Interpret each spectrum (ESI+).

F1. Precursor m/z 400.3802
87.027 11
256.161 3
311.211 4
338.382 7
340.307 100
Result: Best ion formula, uncertain: C24H50NO3+. Much of the strong signal is not assigned to this ion. RT 863 s.

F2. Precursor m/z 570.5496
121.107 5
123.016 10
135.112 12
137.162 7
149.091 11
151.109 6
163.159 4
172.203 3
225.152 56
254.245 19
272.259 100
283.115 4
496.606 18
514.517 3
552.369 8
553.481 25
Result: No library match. Formula candidates: C35H72NO4+, score 0.14. RT 864 s.

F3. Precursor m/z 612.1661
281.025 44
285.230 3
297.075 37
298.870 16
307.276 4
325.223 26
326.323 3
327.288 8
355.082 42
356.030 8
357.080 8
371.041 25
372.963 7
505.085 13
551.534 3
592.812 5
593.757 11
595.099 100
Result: Likely siloxane background ion. This scan alone may not settle the call. (p = 0.93). RT 867 s.

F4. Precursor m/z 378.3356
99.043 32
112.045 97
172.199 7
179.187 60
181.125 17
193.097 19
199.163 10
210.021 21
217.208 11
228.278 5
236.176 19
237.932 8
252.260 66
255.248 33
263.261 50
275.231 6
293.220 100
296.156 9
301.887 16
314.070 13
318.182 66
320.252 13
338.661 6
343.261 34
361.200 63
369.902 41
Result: Composition C22H45NNaO2+; not identified further. Another ion of the same compound would help confirm this. Much of the strong signal is not assigned to this ion. RT 870 s.

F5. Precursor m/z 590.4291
90.956 6
121.066 23 C8H9O+
129.972 7
133.087 100
143.116 7
147.081 17 C10H11O+
150.077 6 C5H12NO4+
165.092 53 C10H13O2+
175.848 7
177.113 29
194.801 6
209.119 8 C12H17O3+
221.138 7
242.011 6
247.206 52 C17H27O+
273.224 7
275.814 6
291.233 85 C19H31O2+
308.751 6
323.894 6
324.010 6
353.333 8
356.274 6
523.064 8
Result: Tentatively CCCCCCCCCc1ccc(OCCOCCOCCOCCOCCOCCOCCOCCO)cc1 or a related isomer (C31H56O9, [M+NH4]+). (p = 0.52). RT 875 s.
Possible structures for C31H56O9 [M+NH4]+ (probability): CCCCCCCCCc1ccc(OCCOCCOCCOCCOCCOCCOCCOCCO)cc1 0.33 | CCC(C)CCC(CC)c1ccc(OCCOCCOCCOCCOCCOCCOCCOCCO)cc1 0.04 | CCCCCCC(C)(C)c1ccc(OCCOCCOCCOCCOCCOCCOCCOCCO)cc1 0.04 | CCCCC(CCCC)c1ccc(OCCOCCOCCOCCOCCOCCOCCOCCO)cc1 0.03 | none of these 0.56

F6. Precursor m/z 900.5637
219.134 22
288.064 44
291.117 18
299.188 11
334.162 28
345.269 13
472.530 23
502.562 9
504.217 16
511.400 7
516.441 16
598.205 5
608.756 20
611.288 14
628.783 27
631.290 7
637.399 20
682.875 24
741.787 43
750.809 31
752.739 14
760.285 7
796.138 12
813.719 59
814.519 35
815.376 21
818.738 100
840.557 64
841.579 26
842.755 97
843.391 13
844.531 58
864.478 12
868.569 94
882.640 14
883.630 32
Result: Best ion formula, uncertain: C47H83NO13P+. This scan alone may not settle the call. Much of the strong signal is not assigned to this ion. RT 877 s.

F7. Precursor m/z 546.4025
101.113 5
103.857 4
121.065 28 C8H9O+
133.086 100
147.082 12 C10H11O+
165.092 45 C10H13O2+
167.108 5 C10H15O2+
170.887 5
177.113 26
209.118 18 C12H17O3+
247.207 40 C17H27O+
262.254 15 C18H32N+
262.712 5
264.075 6
272.167 5 C17H22NO2+
291.233 66 C19H31O2+
324.009 10
334.286 4
335.261 5
359.207 4 C18H31O7+
362.119 5
401.080 5
403.237 13
447.446 5
487.098 5
Result: Tentatively CCCCCCCCCc1ccc(OCCOCCOCCOCCOCCOCCOCCO)cc1 or a related isomer (C29H52O8, [M+NH4]+). (p = 0.51). RT 878 s.
Possible structures for C29H52O8 [M+NH4]+ (probability): CCCCCCCCCc1ccc(OCCOCCOCCOCCOCCOCCOCCO)cc1 0.21 | CCCCCCC(C)(C)c1ccc(OCCOCCOCCOCCOCCOCCOCCO)cc1 0.17 | none of these 0.62

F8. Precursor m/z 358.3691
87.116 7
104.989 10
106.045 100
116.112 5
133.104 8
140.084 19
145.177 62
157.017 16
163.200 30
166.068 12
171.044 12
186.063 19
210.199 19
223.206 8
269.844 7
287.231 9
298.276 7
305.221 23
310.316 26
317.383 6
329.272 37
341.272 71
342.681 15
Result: Best ion formula, uncertain: C22H48NO2+. Much of the strong signal is not assigned to this ion. RT 880 s.

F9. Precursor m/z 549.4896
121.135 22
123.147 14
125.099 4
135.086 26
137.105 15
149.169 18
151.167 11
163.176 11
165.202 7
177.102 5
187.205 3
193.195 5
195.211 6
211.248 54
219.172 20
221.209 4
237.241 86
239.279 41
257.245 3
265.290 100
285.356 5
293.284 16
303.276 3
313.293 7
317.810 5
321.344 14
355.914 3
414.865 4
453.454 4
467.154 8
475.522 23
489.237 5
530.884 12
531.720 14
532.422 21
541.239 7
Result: Best ion formula, uncertain: C35H65O4+. Much of the strong signal is not assigned to this ion. RT 880 s.

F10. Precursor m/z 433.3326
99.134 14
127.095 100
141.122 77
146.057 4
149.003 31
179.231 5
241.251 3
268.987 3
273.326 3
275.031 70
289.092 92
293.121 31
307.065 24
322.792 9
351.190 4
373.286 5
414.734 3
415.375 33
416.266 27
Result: Best ion formula, uncertain: C27H45O4+. This scan alone may not settle the call. Much of the strong signal is not assigned to this ion. RT 881 s.

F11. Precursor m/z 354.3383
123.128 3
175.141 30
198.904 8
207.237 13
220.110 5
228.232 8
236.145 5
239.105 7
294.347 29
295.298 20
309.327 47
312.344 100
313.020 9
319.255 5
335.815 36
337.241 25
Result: Best ion formula, uncertain: C22H44NO2+. This scan alone may not settle the call. Much of the strong signal is not assigned to this ion. RT 883 s.

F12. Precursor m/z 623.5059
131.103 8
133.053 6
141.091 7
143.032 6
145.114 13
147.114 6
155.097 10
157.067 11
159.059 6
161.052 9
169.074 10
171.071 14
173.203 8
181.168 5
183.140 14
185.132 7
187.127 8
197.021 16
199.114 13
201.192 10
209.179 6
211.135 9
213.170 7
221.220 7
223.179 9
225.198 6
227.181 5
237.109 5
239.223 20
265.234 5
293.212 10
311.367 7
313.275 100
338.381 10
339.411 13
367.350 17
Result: Composition C41H67O4+; not identified further. This scan alone may not settle the call. Much of the strong signal is not assigned to this ion. RT 884 s.

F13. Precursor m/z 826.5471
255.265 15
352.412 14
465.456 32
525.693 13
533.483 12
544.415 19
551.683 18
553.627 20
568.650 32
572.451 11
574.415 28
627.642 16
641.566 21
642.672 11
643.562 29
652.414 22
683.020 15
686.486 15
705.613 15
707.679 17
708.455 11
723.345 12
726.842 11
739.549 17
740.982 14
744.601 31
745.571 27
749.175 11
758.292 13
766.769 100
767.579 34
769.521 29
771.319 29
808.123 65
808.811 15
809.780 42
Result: Best ion formula, uncertain: C41H81NO13P+. Another ion of the same compound would help confirm this. RT 886 s.

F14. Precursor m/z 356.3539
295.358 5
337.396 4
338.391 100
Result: Composition C22H46NO2+; not identified further. Much of the strong signal is not assigned to this ion. RT 887 s.

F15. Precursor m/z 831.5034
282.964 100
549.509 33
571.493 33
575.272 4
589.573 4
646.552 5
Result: Likely the lipid PI 32:1 (C41H77O13P, [M+Na]+). This scan alone may not settle the call. (p = 0.76). RT 895 s.

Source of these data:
Source: Homo sapiens
Acquired on: LTQ Orbitrap Velos
Material: cells
Treatment: viral protein orf7a plasmid
Time: 48 h
Strain: HEK293T
Data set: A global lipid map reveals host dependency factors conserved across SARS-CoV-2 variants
